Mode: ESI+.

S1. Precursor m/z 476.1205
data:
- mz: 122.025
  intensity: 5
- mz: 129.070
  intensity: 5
  ion: "C10H9+"
- mz: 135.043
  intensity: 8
  ion: "C8H7O2+"
- mz: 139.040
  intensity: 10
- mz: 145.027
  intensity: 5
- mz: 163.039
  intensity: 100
  ion: "C9H7O3+"
- mz: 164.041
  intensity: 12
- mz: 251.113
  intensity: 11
  ion: "C10H19O7+"
- mz: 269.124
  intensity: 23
  ion: "C10H21O8+"
- mz: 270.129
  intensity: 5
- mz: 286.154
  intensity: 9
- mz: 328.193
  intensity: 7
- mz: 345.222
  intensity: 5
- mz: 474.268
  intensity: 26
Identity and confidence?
Best ion formula, uncertain: C19H26NO11S+. Elutes at 1.3 min.

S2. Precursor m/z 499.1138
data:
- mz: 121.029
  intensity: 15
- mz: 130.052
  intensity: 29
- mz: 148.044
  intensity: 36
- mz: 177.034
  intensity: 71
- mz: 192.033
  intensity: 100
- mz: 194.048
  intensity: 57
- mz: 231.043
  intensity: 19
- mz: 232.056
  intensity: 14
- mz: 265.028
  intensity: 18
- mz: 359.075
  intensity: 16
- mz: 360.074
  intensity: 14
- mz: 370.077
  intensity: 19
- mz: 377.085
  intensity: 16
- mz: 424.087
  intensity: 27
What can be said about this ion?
No annotation. Elutes at 1.4 min.

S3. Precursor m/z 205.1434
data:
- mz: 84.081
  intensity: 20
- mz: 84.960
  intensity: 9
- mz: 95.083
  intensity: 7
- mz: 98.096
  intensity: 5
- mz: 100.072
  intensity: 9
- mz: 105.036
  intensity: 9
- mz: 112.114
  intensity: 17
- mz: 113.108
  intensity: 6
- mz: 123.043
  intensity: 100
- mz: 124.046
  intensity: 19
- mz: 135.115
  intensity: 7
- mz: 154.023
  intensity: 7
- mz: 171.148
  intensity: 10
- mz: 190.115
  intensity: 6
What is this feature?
Low-mass fragments fit 98.096 C6H12N+, 84.081 C5H10N+. Often a marker: 84.081 (lysine or pipecolate immonium); isomers are possible. Elutes at 1.4 min.

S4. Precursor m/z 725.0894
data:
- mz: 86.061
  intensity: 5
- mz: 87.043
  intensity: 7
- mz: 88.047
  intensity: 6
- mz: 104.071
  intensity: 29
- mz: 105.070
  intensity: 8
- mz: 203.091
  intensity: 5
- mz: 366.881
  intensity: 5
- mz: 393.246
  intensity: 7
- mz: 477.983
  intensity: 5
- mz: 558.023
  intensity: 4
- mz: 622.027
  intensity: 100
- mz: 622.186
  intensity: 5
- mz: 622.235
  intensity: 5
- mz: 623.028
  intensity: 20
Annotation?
Low-mass fragments fit 105.070 C8H9+, 104.071 C4H10NO2+. Elutes at 1.5 min.

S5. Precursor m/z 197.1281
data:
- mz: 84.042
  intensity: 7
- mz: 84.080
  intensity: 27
  ion: "C5H10N+"
- mz: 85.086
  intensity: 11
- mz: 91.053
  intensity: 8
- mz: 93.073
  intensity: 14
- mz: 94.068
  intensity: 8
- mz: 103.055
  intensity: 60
  ion: "C8H7+ (C2H10N2O2 lost)"
- mz: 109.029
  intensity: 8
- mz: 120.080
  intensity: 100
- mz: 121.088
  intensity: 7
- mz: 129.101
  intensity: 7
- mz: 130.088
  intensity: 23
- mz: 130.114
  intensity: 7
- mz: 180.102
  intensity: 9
  ion: "C10H14NO2+ (NH3 lost)"
What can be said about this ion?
[M+NH4]+ of C10H13NO2; a weak lead is Methyl l-phenylalaninate, COC(=O)C(N)Cc1ccccc1 or something close to it. Elutes at 1.5 min.
Ranked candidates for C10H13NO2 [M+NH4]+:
- Methyl l-phenylalaninate, COC(=O)C(N)Cc1ccccc1 0.40
- N-(2-hydroxy-2-phenylethyl)acetamide, CC(=O)NCC(O)c1ccccc1 0.04
- other 0.56

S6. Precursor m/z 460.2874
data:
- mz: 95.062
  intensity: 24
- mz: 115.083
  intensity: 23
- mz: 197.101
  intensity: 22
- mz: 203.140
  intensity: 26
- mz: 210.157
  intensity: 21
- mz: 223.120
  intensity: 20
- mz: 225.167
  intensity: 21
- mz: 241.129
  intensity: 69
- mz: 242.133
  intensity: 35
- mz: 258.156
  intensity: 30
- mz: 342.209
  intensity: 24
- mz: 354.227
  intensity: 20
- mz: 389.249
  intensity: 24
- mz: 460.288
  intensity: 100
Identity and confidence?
No confident match or formula. Elutes at 1.5 min.

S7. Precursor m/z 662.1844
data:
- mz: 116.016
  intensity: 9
  ion: "C4H6NOS+"
- mz: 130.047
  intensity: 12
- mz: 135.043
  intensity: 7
  ion: "C8H7O2+"
- mz: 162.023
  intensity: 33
  ion: "C5H8NO3S+"
- mz: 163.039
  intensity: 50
  ion: "C9H7O3+"
- mz: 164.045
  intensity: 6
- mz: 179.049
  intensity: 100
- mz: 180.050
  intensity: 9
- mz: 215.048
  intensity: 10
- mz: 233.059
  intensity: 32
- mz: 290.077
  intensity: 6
  ion: "C13H12N3O5+"
- mz: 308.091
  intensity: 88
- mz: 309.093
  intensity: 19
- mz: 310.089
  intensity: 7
  ion: "C18H16NO2S+"
Best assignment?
Ion C26H36N3O15S+, likely [M+H]+ of C26H35N3O15S; structure open. Elutes at 1.6 min.

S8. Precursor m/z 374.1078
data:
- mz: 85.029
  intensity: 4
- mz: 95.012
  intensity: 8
  ion: "C5H3O2+"
- mz: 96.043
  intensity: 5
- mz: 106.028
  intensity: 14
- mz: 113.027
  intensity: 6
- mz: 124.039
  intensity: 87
  ion: "C6H6NO2+"
- mz: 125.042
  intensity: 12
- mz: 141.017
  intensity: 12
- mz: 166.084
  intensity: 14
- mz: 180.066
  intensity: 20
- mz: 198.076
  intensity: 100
  ion: "C9H12NO4+"
- mz: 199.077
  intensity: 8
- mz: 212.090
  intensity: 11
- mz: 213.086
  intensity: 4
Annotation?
Best ion formula, uncertain: C15H20NO10+. This scan alone may not settle the call. Elutes at 1.6 min.

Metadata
Organism: Solanum tuberosum
Instrument: maXis Impact
Method: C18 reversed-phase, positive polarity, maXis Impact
Material: potato tuber
Strain: Mountain Rose
Treatment: Steamed
Flesh color: Red
Dataset: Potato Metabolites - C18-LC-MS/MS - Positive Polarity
Tags: Potato metabolites
